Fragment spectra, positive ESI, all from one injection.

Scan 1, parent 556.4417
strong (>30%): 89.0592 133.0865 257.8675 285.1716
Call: Likely formula C28H58O9 ([M+NH4]+, ion C28H62NO9+). (p = 0.76). tR 714 s. CE 30.
Ranked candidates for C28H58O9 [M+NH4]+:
Octaethylene glycol monododecyl ether, CCCCCCCCCCCCOCCOCCOCCOCCOCCOCCOCCOCCO (30%)
CCCCCCOCCOCCOCCOCCOCCOCCOCCOCCOCCCCCC (6%)
CCCCCCCOCCOCCOCCOCCOCCOCCOCCOCCOCCCCC (5%)
none of these (59%)

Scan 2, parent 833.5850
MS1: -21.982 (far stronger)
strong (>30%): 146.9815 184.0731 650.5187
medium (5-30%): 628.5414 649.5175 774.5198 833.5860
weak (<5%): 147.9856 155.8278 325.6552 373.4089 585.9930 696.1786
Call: The ion is C46H84NNaO8P+. Class: Glycerophospholipids. What was isolated is the M+1 isotope of that ion. (p = 0.94). tR 715 s. CE 30.

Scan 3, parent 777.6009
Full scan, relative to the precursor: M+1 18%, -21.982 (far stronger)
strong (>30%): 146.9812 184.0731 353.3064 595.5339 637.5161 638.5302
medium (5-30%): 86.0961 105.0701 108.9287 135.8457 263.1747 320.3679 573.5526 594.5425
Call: Low-mass fragments fit 105.0701 C8H9+, 86.0961 C5H12N+. No formula scored well. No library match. tR 715 s. CE 30.

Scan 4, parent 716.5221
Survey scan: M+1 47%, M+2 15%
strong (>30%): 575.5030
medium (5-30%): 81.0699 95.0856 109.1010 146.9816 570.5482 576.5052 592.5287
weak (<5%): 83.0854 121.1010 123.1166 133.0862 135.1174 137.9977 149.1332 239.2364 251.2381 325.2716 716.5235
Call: Losses from the precursor: C2H8NO4P to 575.5030. A weak lead: PE 34:2, C39H74NO8P, [M+H]+. (p = 0.56). tR 714 s. CE 30.

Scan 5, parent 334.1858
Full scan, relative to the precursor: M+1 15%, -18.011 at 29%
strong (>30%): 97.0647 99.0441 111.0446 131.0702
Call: Best ion formula, uncertain: C15H28NO7+. (p = 0.75). tR 715 s. CE 30.

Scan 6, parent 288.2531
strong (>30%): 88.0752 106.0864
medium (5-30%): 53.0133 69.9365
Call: [M+H]+ of C16H33NO3; a weak lead is Lauryl diethanolamide, CCCCCCCCCCCC(=O)N(CCO)CCO or something close to it. (p = 0.64) The spectrum may be mixed. tR 715 s. CE 30.
Ranked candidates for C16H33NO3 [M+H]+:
Lauryl diethanolamide, CCCCCCCCCCCC(=O)N(CCO)CCO (32%)
none of these (68%)

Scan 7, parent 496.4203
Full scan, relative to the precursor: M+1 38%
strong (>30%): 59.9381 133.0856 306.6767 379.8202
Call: The ion is C26H58NO7+. This scan alone may not settle the call. Some main peaks are unassigned, so the spectrum may be mixed. tR 715 s. CE 30.

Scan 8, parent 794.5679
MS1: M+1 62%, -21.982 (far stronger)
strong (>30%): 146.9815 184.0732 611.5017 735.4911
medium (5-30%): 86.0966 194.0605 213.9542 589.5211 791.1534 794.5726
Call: Best ion formula, uncertain: C43H82NNaO8P+. Class: Glycerophospholipids. (p = 0.67). tR 714 s. CE 30.

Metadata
Organism or sample type: Caenorhabditis elegans
Mass spectrometer: Thermo Orbitrap ID-X Tribrid
Genotype: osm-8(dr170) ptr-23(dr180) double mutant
Medium: NGM plates with OP50, 51 mM NaCl
Material: whole worms (day 1 adults)
Time: day 1 adult
Method: positive mode lipidomics, C18
Sample: sample source: C.Elegans tissue
Data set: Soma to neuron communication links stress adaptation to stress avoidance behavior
